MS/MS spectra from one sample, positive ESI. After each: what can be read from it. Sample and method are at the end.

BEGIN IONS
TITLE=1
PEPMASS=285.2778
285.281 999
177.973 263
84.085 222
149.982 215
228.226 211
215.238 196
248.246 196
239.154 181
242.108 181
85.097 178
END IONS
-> Ion formula probably C18H37O2+. A better scan would help confirm this. Much of the strong signal is not assigned to this ion. tR 2.0 min.

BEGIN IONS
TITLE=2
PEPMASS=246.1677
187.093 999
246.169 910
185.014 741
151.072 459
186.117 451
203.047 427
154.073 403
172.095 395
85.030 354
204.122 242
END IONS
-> Ion formula probably C12H24NO4+. A better scan would help confirm this. Much of the strong signal is not assigned to this ion. tR 2.0 min.

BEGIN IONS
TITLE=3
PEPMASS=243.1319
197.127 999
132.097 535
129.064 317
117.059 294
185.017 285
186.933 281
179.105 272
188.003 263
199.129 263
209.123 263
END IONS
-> Composition C11H19N2O4+; not identified further. A better scan would help confirm this. Much of the strong signal is not assigned to this ion. tR 2.3 min.

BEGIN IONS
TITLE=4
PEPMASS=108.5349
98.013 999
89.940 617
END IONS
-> Reads as inorganic or metal-containing ion. A better scan would help confirm this. tR 1.6 min.

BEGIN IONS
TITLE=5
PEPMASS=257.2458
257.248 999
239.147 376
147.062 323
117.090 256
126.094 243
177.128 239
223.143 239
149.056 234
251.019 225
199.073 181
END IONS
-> Ion formula probably C16H33O2+. A better scan would help confirm this. Much of the strong signal is not assigned to this ion. tR 2.2 min.

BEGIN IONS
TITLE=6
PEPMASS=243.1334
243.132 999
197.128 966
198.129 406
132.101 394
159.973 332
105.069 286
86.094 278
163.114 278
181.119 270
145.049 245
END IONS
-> Likely formula C11H18N2O4 ([M+H]+, ion C11H19N2O4+). tR 2.3 min.

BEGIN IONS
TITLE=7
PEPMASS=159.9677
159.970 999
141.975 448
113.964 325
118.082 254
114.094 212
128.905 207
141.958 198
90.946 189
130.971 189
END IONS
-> Reads as inorganic or metal-containing ion. A better scan would help confirm this. tR 1.5 min.

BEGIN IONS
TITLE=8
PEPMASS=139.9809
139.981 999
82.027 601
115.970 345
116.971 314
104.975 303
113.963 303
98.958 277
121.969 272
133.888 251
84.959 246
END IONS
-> Reads as inorganic or metal-containing ion. A better scan would help confirm this. tR 2.0 min.

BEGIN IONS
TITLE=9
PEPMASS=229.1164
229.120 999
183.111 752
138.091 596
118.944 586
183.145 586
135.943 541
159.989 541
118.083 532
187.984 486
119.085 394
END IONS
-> Composition C10H17N2O4+; not identified further. A better scan would help confirm this. Much of the strong signal is not assigned to this ion. tR 1.6 min.

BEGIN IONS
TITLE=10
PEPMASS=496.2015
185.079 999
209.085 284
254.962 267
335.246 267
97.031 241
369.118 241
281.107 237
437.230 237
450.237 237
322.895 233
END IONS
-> Ion formula probably C20H34NO13+. A better scan would help confirm this. tR 2.3 min.

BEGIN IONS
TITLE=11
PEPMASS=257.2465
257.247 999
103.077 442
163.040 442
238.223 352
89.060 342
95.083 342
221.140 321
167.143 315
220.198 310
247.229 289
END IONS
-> Ion formula probably C16H33O2+. A better scan would help confirm this. Much of the strong signal is not assigned to this ion. tR 1.6 min.

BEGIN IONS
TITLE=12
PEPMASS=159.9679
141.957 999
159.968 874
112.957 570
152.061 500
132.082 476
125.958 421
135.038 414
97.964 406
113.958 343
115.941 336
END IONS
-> Precursor loses H2O to 141.957. tR 2.0 min.

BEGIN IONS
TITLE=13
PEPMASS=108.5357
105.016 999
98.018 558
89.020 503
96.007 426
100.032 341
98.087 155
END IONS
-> Reads as inorganic or metal-containing ion. A better scan would help confirm this. tR 1.5 min.

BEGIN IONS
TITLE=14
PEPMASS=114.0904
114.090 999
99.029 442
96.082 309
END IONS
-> Ion formula probably C6H12NO+. A better scan would help confirm this. tR 2.0 min.

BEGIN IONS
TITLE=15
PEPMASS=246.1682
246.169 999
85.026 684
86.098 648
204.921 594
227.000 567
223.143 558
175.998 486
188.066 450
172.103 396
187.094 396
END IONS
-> Ion formula probably C12H24NO4+. A better scan would help confirm this. Much of the strong signal is not assigned to this ion. tR 2.0 min.

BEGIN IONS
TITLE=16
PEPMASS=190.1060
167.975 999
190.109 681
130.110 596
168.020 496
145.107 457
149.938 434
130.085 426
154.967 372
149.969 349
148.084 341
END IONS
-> Ion formula probably C8H16NO4+. A better scan would help confirm this. Much of the strong signal is not assigned to this ion. tR 1.8 min.

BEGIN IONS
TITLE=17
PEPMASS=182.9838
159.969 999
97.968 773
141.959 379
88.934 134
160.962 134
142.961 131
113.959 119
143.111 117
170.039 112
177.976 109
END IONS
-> Reads as inorganic or metal-containing ion. tR 1.8 min.

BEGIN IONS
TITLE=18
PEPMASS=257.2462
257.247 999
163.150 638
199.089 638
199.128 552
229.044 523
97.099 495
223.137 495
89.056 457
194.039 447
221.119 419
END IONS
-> Ion formula probably C16H33O2+. A better scan would help confirm this. Much of the strong signal is not assigned to this ion. tR 2.2 min.

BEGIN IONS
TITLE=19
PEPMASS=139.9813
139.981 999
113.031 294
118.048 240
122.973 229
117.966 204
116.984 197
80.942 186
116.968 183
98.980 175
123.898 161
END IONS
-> Reads as inorganic or metal-containing ion. A better scan would help confirm this. tR 1.5 min.

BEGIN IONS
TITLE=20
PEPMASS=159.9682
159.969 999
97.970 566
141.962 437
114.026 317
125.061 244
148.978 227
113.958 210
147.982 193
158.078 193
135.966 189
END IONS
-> Reads as inorganic or metal-containing ion. A better scan would help confirm this. tR 1.4 min.

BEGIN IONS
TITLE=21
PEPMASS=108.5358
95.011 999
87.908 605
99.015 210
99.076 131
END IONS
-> Reads as inorganic or metal-containing ion. A better scan would help confirm this. tR 1.5 min.

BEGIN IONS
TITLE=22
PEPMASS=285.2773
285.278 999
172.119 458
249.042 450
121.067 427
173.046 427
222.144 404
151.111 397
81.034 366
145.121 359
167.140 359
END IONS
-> Ion formula probably C18H37O2+. A better scan would help confirm this. Much of the strong signal is not assigned to this ion. tR 2.3 min.

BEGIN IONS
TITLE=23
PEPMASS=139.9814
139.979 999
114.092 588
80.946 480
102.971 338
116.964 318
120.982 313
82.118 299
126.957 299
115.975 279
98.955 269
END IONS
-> Reads as inorganic or metal-containing ion. A better scan would help confirm this. tR 1.7 min.

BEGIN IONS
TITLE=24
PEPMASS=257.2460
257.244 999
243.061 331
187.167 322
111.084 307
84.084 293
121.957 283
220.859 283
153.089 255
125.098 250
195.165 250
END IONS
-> Unassigned. tR 1.5 min.

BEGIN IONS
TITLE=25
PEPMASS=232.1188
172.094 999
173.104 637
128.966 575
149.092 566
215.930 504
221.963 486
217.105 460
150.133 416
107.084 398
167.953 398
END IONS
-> Composition C10H18NO5+; not identified further. A better scan would help confirm this. Much of the strong signal is not assigned to this ion. tR 2.2 min.

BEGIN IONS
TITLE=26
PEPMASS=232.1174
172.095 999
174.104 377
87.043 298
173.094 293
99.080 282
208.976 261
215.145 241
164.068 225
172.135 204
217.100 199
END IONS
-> Composition C10H18NO5+; not identified further. A better scan would help confirm this. tR 2.3 min.
Peak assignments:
87.043 C4H7O2+
99.080 C6H11O+
172.095 C8H14NO3+ (loss of C2H4O2)

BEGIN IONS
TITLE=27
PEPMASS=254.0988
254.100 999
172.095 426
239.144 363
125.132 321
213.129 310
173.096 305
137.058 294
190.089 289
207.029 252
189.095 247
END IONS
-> Ion formula probably C10H17NNaO5+. This ion alone may not settle the call. Much of the strong signal is not assigned to this ion. tR 2.3 min.

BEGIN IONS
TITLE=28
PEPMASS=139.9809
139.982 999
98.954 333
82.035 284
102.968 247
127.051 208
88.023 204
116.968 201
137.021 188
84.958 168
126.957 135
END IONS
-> Reads as inorganic or metal-containing ion. A better scan would help confirm this. tR 1.7 min.

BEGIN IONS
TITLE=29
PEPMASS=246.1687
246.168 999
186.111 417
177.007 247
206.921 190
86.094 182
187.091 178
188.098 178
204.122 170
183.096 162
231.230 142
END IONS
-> Ion formula probably C12H24NO4+. A better scan would help confirm this. tR 2.1 min.

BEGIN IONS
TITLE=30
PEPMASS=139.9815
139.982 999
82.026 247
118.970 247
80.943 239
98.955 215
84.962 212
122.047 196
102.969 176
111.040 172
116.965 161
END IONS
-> Reads as inorganic or metal-containing ion. A better scan would help confirm this. tR 1.5 min.

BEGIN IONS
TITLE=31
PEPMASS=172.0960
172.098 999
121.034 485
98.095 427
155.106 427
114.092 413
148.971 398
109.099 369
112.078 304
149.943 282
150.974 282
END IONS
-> Ion formula probably C8H14NO3+. This ion alone may not settle the call. Much of the strong signal is not assigned to this ion. tR 2.2 min.

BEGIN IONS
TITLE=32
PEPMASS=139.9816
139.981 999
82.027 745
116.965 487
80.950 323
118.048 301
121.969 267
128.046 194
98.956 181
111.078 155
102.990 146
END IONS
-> Reads as inorganic or metal-containing ion. A better scan would help confirm this. tR 1.8 min.

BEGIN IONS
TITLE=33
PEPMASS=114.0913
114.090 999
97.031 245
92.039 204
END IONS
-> Composition C6H12NO+; not identified further. tR 2.2 min.

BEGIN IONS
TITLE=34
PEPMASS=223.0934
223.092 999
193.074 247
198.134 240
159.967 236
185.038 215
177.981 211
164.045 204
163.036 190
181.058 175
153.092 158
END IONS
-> Ion formula probably C10H16NaO4+. This ion alone may not settle the call. tR 2.1 min.

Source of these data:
Organism: Homo sapiens
MS platform: maXis
Run details: time: week 0; material: skin swab, Foot; method: C18 positive ESI, maXis Q-TOF; treatment: personal products before study; clinical group: healthy
Title: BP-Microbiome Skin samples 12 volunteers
